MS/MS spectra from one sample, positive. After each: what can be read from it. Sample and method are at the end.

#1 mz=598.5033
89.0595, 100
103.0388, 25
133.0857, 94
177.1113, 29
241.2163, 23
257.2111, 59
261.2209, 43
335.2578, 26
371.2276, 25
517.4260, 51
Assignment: Low-mass fragments fit 133.0857 C6H13O3+, 103.0388 C4H7O3+, 89.0595 C4H9O2+. Possible markers: 133.0857 (polyethylene glycol unit), 89.0595 (polyethylene glycol unit). The spectrum may be mixed. It comes off at 211 s. Collision energy 35.

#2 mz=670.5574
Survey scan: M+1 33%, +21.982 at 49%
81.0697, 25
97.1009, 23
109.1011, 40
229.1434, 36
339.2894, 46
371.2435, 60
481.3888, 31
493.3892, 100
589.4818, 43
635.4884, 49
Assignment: Low-mass fragments fit 109.1011 C8H13+, 97.1009 C7H13+, 81.0697 C6H9+. It comes off at 221 s. Collision energy 35.

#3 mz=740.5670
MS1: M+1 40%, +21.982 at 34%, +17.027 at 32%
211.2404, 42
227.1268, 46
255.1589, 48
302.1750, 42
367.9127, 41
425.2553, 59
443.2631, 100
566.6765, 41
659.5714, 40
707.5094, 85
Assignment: No confident match or formula. It comes off at 222 s. Collision energy 35.

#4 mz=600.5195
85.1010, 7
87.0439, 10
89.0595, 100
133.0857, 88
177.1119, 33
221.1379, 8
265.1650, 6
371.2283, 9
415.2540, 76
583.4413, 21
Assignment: Tentative composition C35H70NO6+. This spectrum alone may not be enough to confirm it. Confidence 0.83. The spectrum may be mixed. It comes off at 248 s. Collision energy 35.

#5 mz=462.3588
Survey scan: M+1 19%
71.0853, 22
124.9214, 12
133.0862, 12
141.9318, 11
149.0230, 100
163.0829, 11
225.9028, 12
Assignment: Low-mass fragments fit 133.0862 C6H13O3+, 71.0853 C5H11+. It comes off at 252 s. Collision energy 35.

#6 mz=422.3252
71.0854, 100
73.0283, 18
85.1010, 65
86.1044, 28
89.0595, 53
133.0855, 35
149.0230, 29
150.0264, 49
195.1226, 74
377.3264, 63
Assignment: Low-mass fragments fit 89.0595 C4H9O2+, 85.1010 C6H13+, 71.0854 C5H11+. Possible markers: 89.0595 (polyethylene glycol unit). The spectrum may be mixed. It comes off at 261 s. Collision energy 35.

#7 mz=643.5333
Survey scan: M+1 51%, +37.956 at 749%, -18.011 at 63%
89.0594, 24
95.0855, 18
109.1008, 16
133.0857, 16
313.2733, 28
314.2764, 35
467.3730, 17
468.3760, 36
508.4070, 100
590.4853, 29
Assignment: Tentative composition C37H72NO7+. The selected precursor is its M+1 isotope peak. It comes off at 263 s. Collision energy 35.

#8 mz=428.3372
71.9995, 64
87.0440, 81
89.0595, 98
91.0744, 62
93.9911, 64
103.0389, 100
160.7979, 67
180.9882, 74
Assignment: Tentative composition C24H46NO5+. Confidence 0.68. It comes off at 267 s. Collision energy 35.

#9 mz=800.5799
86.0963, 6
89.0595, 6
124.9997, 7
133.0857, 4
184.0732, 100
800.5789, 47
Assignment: Tentative composition C44H83NO9P+. Likely class: Glycerophospholipids. Confidence 0.88. The spectrum may be mixed. It comes off at 270 s. Collision energy 35.

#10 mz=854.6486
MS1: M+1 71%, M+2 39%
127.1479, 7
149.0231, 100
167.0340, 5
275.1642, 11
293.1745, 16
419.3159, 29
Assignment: Tentative composition C52H88NO8+. This ion alone may not settle the call. Confidence 0.56. It comes off at 271 s. Collision energy 35.

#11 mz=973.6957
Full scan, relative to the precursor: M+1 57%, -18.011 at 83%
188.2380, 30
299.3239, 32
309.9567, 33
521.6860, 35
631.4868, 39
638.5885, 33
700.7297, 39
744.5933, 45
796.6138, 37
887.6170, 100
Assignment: No annotation. It comes off at 290 s. Collision energy 35.

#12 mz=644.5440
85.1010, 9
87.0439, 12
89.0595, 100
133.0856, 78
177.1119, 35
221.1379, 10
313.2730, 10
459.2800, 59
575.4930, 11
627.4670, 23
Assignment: Tentative composition C37H74NO7+. The spectrum may be mixed. It comes off at 309 s. Collision energy 35.

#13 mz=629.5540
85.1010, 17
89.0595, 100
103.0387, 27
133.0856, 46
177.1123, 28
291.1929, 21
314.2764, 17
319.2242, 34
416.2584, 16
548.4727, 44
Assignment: Low-mass fragments fit 133.0856 C6H13O3+, 103.0387 C4H7O3+, 89.0595 C4H9O2+. Possible markers: 133.0856 (polyethylene glycol unit), 89.0595 (polyethylene glycol unit). The spectrum may be mixed. It comes off at 312 s. Collision energy 35.

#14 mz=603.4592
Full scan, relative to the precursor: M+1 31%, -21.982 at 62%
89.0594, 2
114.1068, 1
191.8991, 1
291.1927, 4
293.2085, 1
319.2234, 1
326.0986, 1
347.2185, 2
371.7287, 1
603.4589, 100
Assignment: Tentative composition C35H64NaO6+. It comes off at 316 s. Collision energy 35.

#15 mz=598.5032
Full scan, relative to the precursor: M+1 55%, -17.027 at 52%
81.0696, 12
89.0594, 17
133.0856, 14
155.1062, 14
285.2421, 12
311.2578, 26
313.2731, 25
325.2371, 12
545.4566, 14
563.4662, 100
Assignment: Mass differences fit H2O + NH3 to 563.4662. Tentative composition C35H68NO6+. It comes off at 317 s. Collision energy 35.

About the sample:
Organism: Homo sapiens
Acquired on: Obitrap ID-X Tribrid
Sample metadata: decomposition stage: Fresh; time: 2-10 days (fresh, pre-placement); material: tibial bone; clinical group: deceased body donor; method: reversed-phase C18, positive ESI, lipidomics
Dataset: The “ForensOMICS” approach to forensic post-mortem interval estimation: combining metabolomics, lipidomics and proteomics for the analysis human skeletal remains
